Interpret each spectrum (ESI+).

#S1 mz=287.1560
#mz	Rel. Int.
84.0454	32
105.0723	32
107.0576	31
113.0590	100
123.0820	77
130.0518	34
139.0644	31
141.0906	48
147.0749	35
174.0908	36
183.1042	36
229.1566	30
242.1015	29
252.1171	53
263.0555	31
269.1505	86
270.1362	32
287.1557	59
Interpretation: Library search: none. No confident formula. Neutral losses: H2O + NH3 to 252.1171. Low-mass fragments fit 147.0749 C5H11N2O3+, 84.0454 C4H6NO+. Commonly read as 84.0454 (glutamate or glutamine fragment), though other structures fit. Elutes at 2.4 min.

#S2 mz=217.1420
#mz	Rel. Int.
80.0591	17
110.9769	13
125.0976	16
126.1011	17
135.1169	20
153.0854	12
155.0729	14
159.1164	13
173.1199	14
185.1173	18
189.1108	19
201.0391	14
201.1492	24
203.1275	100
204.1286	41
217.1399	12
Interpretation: Best ion formula, uncertain: C14H18NO+. The selected precursor is its M+1 isotope peak. Elutes at 4.8 min.

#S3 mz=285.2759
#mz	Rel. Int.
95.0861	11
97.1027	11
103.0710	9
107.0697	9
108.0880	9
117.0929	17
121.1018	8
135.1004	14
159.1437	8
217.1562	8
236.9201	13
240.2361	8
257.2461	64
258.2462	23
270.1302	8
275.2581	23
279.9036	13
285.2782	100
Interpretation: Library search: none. No confident formula. Neutral losses: C2H4 to 257.2461. Elutes at 8.7 min.

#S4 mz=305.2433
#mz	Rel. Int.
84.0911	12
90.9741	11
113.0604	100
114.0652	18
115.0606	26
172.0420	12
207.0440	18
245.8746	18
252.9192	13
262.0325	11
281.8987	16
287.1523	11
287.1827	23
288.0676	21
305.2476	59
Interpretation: Best ion formula, uncertain: C18H34NaO2+. This ion alone may not settle the call. Elutes at 8.4 min.

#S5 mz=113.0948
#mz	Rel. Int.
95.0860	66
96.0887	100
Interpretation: Composition C7H13O+; not identified further. May be an in-source fragment. Elutes at 3.6 min.

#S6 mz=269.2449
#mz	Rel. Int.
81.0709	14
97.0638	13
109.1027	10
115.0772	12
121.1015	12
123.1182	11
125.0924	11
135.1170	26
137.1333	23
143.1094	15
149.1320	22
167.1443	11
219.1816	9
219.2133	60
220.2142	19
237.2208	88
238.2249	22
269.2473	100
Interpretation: Composition C17H33O2+; not identified further. Class: Fatty Acyls. Confidence 1.00. Elutes at 8.1 min.
Peak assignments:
m/z 81.0709 C6H9+
m/z 97.0638 C6H9O+
m/z 109.1027 C8H13+
m/z 115.0772 C6H11O2+
m/z 121.1015 C9H13+
m/z 123.1182 C9H15+
m/z 135.1170 C10H15+
m/z 137.1333 C10H17+
m/z 167.1443 C11H19O+
m/z 219.2133 C16H27+ (loss of CH6O2)
m/z 237.2208 C16H29O+ (loss of CH4O)
m/z 269.2473 C17H33O2+ precursor

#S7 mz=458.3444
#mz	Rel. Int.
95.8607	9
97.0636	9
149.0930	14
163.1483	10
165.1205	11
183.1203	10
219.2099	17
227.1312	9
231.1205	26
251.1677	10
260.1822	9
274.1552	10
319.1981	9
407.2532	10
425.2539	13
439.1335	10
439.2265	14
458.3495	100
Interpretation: Best ion formula, uncertain: C25H48NO6+. This spectrum alone may not be enough to confirm it. Elutes at 4.5 min.

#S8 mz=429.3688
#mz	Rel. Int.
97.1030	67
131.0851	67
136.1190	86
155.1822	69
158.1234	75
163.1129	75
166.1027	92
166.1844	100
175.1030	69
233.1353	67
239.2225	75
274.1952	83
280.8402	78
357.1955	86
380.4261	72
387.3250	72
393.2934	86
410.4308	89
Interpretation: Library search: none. No confident formula. Neutral losses: C3H6 to 387.3250. Low-mass fragments fit 97.1030 C7H13+. Elutes at 9.2 min.

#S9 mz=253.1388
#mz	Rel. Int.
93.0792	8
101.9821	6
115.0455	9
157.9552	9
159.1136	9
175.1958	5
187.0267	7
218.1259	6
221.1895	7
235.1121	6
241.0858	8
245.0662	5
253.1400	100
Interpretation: Composition C12H22NaO4+; not identified further. This ion alone may not settle the call. Elutes at 5.3 min.

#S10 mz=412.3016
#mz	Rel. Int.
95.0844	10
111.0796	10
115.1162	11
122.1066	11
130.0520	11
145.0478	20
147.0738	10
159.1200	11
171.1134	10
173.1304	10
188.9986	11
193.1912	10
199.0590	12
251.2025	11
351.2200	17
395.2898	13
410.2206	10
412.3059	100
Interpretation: Best ion formula, uncertain: C23H42NO5+. This spectrum alone may not be enough to confirm it. Elutes at 5.3 min.

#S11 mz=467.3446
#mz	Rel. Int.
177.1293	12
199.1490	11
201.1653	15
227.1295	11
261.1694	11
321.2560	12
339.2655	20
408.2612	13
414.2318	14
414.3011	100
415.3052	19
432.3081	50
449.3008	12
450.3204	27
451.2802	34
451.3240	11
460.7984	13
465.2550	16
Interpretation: [M+NH4]+ of C26H43NO5; probably glycodeoxycholic acid, CC(CCC(=O)NCC(=O)O)C1CCC2C3CCC4CC(O)CCC4(C)C3CC(O)C12C or a near isomer. Class: Steroids and steroid derivatives. Confidence 0.89. Elutes at 4.8 min.
Peak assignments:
m/z 177.1293 C12H17O+
m/z 199.1490 C15H19+
m/z 201.1653 C15H21+
m/z 227.1295 C12H19O4+
m/z 261.1694 C13H25O5+
m/z 414.3011 C26H40NO3+ (loss of 2 H2O + NH3)
m/z 432.3081 C26H42NO4+ (loss of H2O + NH3)
m/z 450.3204 C26H44NO5+ (loss of NH3)
Candidates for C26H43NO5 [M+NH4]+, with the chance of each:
glycodeoxycholic acid, CC(CCC(=O)NCC(=O)O)C1CCC2C3CCC4CC(O)CCC4(C)C3CC(O)C12C, p=0.35
Glycohyodeoxycholic acid, CC(CCC(=O)NCC(=O)O)C1CCC2C3CC(O)C4CC(O)CCC4(C)C3CCC12C, p=0.12
not listed, p=0.53

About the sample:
Species: Homo sapiens
Mass spectrometer: maXis
Preparation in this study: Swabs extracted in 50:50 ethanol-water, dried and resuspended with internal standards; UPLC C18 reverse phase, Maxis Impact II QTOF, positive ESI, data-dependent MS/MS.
Clinical group: healthy
Method: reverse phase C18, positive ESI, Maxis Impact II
Material: skin swab, armpit
Time: Week 3
Data set: Lululemon clothes study
Repository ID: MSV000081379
